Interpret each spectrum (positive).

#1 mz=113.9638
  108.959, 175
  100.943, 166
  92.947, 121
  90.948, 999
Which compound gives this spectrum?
Likely inorganic or metal-containing ion. Estimated probability 0.80. Retention 386 s.

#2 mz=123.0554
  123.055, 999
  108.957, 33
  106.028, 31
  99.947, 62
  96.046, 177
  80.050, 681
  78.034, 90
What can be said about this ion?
Likely Nicotinamide, NC(=O)c1cccnc1 (C6H6N2O, [M+H]+). Class: Pyridines and derivatives. Estimated probability 0.85. Retention 388 s.
Peaks:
  78.034 = C5H4N+
  80.050 = C5H6N+
  106.028 = C6H4NO+
  123.055 = precursor
Chance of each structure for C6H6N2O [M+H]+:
  Nicotinamide, NC(=O)c1cccnc1 0.85
  none of these 0.15

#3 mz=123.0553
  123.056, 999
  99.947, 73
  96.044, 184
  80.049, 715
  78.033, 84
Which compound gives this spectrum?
Likely Nicotinamide, NC(=O)c1cccnc1 (C6H6N2O, [M+H]+). Class: Pyridines and derivatives. Estimated probability 0.84. Retention 389 s.
Peaks:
  78.033 = C5H4N+
  80.049 = C5H6N+
  96.044 = C5H6NO+
  123.056 = precursor
Chance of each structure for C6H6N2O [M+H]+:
  Nicotinamide, NC(=O)c1cccnc1 0.84
  none of these 0.16

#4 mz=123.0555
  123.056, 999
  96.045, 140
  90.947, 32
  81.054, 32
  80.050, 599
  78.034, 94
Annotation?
Likely Nicotinamide, NC(=O)c1cccnc1 (C6H6N2O, [M+H]+). Class: Pyridines and derivatives. Estimated probability 0.90. Retention 391 s.
Peaks:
  78.034 = C5H4N+
  80.050 = C5H6N+
  96.045 = C5H6NO+
  123.056 = precursor
Chance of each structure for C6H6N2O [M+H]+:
  Nicotinamide, NC(=O)c1cccnc1 0.90
  none of these 0.10

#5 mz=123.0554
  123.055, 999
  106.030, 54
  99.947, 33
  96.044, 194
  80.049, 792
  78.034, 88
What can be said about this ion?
Likely Nicotinamide, NC(=O)c1cccnc1 (C6H6N2O, [M+H]+). Class: Pyridines and derivatives. Estimated probability 0.90. Retention 392 s.
Peaks:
  78.034 = C5H4N+
  80.049 = C5H6N+
  96.044 = C5H6NO+
  106.030 = C6H4NO+
  123.055 = precursor
Chance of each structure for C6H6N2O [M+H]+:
  Nicotinamide, NC(=O)c1cccnc1 0.90
  none of these 0.10

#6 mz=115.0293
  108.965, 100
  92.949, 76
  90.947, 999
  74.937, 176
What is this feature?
Likely inorganic or metal-containing ion. A better scan would help confirm this. Estimated probability 0.78. Retention 402 s.

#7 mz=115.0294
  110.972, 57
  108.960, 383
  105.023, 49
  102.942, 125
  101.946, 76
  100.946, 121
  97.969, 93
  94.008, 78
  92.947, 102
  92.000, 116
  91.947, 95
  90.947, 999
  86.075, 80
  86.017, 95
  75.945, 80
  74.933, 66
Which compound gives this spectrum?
Likely inorganic or metal-containing ion. Estimated probability 0.80. Retention 403 s.

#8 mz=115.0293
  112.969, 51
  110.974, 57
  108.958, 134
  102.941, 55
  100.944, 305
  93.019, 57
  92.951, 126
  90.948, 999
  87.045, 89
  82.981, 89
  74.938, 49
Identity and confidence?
Likely inorganic or metal-containing ion. Estimated probability 0.80. Retention 405 s.

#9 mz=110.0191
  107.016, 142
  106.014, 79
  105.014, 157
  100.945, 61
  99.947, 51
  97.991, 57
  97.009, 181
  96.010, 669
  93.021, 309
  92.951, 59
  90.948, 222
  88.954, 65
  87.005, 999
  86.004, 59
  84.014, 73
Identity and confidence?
Likely magnesium adduct ion: MgC2H4N3O+. A better scan would help confirm this. Estimated probability 0.90. Retention 407 s.

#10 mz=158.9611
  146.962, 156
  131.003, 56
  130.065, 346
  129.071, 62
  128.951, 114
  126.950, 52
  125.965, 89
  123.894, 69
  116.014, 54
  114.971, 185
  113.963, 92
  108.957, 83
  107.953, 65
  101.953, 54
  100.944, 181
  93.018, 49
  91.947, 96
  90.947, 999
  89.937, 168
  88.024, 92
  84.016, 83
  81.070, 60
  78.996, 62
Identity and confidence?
Likely inorganic or metal-containing ion. A better scan would help confirm this. Estimated probability 0.77. Retention 414 s.

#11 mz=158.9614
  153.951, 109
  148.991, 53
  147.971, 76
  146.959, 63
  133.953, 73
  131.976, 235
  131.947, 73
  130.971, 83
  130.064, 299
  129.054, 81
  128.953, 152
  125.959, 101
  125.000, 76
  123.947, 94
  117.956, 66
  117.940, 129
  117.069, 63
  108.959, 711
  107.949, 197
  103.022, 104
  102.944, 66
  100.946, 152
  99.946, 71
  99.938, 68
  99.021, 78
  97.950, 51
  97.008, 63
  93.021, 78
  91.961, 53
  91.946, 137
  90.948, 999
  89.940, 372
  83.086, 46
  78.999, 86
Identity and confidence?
Likely inorganic or metal-containing ion. A better scan would help confirm this. Estimated probability 0.76. Retention 416 s.

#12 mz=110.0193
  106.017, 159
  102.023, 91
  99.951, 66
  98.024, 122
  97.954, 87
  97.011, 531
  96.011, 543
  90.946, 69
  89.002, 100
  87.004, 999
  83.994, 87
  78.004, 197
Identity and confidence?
Likely magnesium adduct ion: MgC2H4N3O+. A better scan would help confirm this. Estimated probability 0.90. Retention 416 s.

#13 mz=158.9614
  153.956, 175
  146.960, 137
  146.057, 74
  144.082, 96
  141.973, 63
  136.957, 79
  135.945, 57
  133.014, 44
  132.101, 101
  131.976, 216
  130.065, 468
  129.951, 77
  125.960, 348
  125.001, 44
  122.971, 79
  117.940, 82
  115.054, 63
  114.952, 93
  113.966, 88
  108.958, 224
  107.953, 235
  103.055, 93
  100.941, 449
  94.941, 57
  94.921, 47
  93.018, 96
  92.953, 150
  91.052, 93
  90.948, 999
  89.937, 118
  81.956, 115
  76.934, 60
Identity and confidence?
Likely inorganic or metal-containing ion. A better scan would help confirm this. Estimated probability 0.78. Retention 417 s.

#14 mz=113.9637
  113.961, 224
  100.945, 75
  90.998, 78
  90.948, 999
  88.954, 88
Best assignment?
Likely iron adduct ion: FeC2H4NO+. A better scan would help confirm this. Estimated probability 0.94. Retention 417 s.

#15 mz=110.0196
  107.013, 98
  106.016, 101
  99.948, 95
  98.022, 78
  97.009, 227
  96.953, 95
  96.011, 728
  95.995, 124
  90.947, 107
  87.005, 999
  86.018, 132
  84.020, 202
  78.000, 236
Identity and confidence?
Likely magnesium adduct ion: MgC2H4N3O+. A better scan would help confirm this. Estimated probability 0.90. Retention 419 s.

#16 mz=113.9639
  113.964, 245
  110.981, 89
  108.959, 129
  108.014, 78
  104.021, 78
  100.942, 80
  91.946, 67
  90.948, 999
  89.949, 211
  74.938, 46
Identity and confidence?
Likely inorganic or metal-containing ion. Estimated probability 0.80. Retention 419 s.

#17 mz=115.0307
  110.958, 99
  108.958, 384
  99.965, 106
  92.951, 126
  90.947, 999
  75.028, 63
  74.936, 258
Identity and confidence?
Likely inorganic or metal-containing ion. Estimated probability 0.80. Retention 420 s.

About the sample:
Source: Mus musculus
Mass spectrometer: maXis
Preparation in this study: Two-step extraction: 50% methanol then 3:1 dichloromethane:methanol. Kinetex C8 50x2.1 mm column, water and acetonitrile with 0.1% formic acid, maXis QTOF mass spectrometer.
Material: heart tissue
Health: chronic Trypanosoma cruzi infection (Chagas disease)
Study: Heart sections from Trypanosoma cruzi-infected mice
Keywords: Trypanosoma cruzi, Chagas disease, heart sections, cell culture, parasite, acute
